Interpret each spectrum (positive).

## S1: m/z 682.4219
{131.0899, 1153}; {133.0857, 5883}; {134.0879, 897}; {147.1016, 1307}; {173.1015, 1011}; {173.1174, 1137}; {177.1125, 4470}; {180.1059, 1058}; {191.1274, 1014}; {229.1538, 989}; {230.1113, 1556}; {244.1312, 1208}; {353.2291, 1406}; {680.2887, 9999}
Best ion formula, uncertain: C29H64NO16+. The call may need more than this one scan. Eluted at 6.9 min.

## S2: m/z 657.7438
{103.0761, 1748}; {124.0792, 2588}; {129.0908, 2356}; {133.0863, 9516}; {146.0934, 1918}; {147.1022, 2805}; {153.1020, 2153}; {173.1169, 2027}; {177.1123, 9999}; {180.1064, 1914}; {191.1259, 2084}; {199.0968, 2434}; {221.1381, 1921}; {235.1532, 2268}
Small ions: 147.1022 C7H15O3+, 133.0863 C6H13O3+, 103.0761 C5H11O2+. Formula: undetermined. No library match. Eluted at 7.0 min.

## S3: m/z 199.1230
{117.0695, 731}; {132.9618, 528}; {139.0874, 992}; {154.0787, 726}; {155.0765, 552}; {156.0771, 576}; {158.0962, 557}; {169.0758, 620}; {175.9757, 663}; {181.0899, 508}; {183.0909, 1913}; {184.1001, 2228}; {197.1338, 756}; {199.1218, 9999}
Ion C13H15N2+, likely [M+H]+ of C13H14N2; structure open. Eluted at 7.1 min.

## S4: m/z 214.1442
{107.0720, 1288}; {108.0815, 1744} <C7H10N+>; {110.1020, 790}; {112.0780, 1443}; {126.1270, 2788} <C8H16N+ loss of C3H4O3>; {140.1411, 856}; {150.1283, 9999} <C10H16N+ loss of CH2O2 + H2O>; {151.1110, 913} <C10H15O+ loss of CH5NO2>; {154.1245, 1410}; {168.1385, 9315} <C10H18NO+ loss of CH2O2>; {170.0798, 1157}; {172.1372, 888}; {185.0662, 1002}; {214.1409, 2983}
Best ion formula, uncertain: C11H20NO3+. The call may need more than this one scan. Eluted at 7.2 min.
Structure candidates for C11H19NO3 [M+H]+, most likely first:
4-methyl-2-[[(Z)-4-oxopent-2-en-2-yl]amino]pentanoic acid, CC(=O)C=C(C)NC(CC(C)C)C(=O)O 33%
2-acetamido-3-propylhex-2-enoic acid, CCCC(CCC)=C(NC(C)=O)C(=O)O 4%
not listed 63%

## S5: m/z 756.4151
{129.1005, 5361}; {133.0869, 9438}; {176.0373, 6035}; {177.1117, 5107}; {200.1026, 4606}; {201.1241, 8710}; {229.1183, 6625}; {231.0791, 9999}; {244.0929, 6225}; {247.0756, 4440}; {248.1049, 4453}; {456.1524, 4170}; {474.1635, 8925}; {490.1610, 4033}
Small ions: 133.0869 C6H13O3+. Formula: undetermined. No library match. Eluted at 7.2 min.

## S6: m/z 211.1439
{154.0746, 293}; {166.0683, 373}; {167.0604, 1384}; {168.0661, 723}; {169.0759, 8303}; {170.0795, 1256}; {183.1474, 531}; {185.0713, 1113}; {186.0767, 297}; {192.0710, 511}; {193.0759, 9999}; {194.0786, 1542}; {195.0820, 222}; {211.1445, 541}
Best ion formula, uncertain: C11H19N2O2+. Some main peaks are unassigned, so the spectrum may be mixed. Eluted at 7.3 min.

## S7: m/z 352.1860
{140.0352, 1503} <C6H6NO3+>; {175.0854, 2734}; {179.1184, 9999} <C10H15N2O+>; {180.1230, 831}; {190.1589, 1870} <C13H20N+>; {191.1649, 893}; {193.0969, 9735} <C10H13N2O2+>; {194.1027, 1599}; {207.1140, 1101} <C11H15N2O2+>; {208.1142, 921}; {221.0898, 900}; {235.1074, 6147} <C12H15N2O3+>; {306.1372, 1108}; {309.1433, 859} <C15H21N2O5+ loss of C2H5N>
Best ion formula, uncertain: C17H26N3O5+. Eluted at 7.4 min.

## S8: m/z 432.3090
{105.0707, 1543} <C8H9+>; {107.0870, 1350}; {117.0759, 1262}; {119.0863, 973} <C9H11+>; {120.0782, 1005}; {133.0644, 9999} <C9H9O+>; {159.1166, 1037} <C12H15+>; {173.1348, 1197}; {199.0828, 1841} <C9H13NO4+•>; {213.1666, 1310}; {221.1637, 1110}; {319.2412, 1278} <C24H31+>; {389.2055, 1238}; {414.3103, 1463}
Ion formula C26H42NO4+; adduct and structure open. This scan alone may not settle the call. Eluted at 7.5 min.

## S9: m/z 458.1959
{124.1117, 963} <C8H14N+>; {140.1443, 650} <C9H18N+>; {154.0466, 993}; {170.0591, 1113}; {184.0779, 836}; {186.0399, 695} <C7H8NO5+>; {187.0903, 933} <C8H15N2OS+>; {211.1515, 911} <C13H23S+>; {227.0855, 657}; {229.1557, 9999} <C11H21N2O3+>; {230.1601, 1628}; {280.1443, 889} <C17H18N3O+>; {283.1016, 665} <C14H19O4S+>; {299.1933, 851}
Best ion formula, uncertain: C20H32N3O7S+. Eluted at 8.3 min.
Structure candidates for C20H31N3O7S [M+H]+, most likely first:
CC(O)C1C(=O)N2C(C(=O)O)=C(SCCNC(=O)CCNC(=O)CC(C)(C)CO)CC12 (in silico) 5%
CC(O)C1C(=O)N2C(C(=O)O)=C(SCCNC(=O)CCNC(=O)C(O)C(C)(C)C)CC12 (in silico) 5%
not listed 90%

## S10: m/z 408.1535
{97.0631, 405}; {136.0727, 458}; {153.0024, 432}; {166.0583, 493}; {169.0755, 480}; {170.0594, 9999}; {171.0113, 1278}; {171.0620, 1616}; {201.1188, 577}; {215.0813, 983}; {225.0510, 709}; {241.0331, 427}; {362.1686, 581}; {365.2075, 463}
Formula candidates: C20H21F3N3O3+, score 0.18. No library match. Eluted at 8.6 min.

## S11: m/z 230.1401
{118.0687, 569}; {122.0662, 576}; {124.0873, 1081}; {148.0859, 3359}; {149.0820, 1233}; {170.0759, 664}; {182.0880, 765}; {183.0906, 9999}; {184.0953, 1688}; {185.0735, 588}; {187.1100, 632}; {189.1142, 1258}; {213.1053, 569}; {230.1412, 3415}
Best ion formula, uncertain: C12H16N5+. This ion alone may not settle the call. Eluted at 9.0 min.

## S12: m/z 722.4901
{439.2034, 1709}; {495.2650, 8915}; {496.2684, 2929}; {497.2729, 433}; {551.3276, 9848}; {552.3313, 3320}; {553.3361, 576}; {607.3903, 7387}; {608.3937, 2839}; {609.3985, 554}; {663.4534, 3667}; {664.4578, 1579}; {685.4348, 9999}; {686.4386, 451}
Formula: undetermined. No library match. Eluted at 9.9 min.

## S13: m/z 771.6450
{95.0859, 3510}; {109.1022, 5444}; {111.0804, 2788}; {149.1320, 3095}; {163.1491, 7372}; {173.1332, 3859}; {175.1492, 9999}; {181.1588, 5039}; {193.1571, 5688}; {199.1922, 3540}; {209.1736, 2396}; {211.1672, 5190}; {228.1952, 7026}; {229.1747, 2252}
Small ions: 173.1332 C13H17+, 163.1491 C12H19+, 149.1320 C11H17+, 109.1022 C8H13+, 95.0859 C7H11+. Formula: undetermined. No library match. Eluted at 10.4 min.

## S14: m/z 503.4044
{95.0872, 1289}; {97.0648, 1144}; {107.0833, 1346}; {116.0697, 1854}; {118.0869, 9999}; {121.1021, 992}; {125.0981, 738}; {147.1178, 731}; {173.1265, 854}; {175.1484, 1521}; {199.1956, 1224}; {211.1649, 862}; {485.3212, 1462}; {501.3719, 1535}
Small ions: 147.1178 C11H15+, 121.1021 C9H13+, 118.0869 C5H12NO2+, 116.0697 C5H10NO2+. Formula: undetermined. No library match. Eluted at 10.5 min.

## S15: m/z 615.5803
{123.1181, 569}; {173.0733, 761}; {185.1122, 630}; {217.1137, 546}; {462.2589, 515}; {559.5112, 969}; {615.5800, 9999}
Best ion formula, uncertain: C38H76N2NaO2+. This ion alone may not settle the call. Eluted at 11.1 min.

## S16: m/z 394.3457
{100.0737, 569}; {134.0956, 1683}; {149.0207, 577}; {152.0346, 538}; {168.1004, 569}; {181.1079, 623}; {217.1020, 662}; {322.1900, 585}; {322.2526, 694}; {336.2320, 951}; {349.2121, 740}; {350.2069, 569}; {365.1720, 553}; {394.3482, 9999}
Tentatively DODPA, CC(C)(C)CC(C)(C)c1ccc(Nc2ccc(C(C)(C)CC(C)(C)C)cc2)cc1 or a related isomer (C28H43N, [M+H]+). Eluted at 11.5 min.

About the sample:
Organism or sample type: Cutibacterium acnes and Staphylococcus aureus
MS platform: maXis
Preparation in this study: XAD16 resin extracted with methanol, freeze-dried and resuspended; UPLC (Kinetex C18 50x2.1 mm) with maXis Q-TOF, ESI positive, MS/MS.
Sample metadata: treatment: coculture; setting: anaerobic; extract: methanol-water (4:1); medium: BHI with XAD16; strain: KPA171202 and JE2; method: C18 reversed phase, maXis Q-TOF, ESI positive; material: culture XAD16 extract
Dataset: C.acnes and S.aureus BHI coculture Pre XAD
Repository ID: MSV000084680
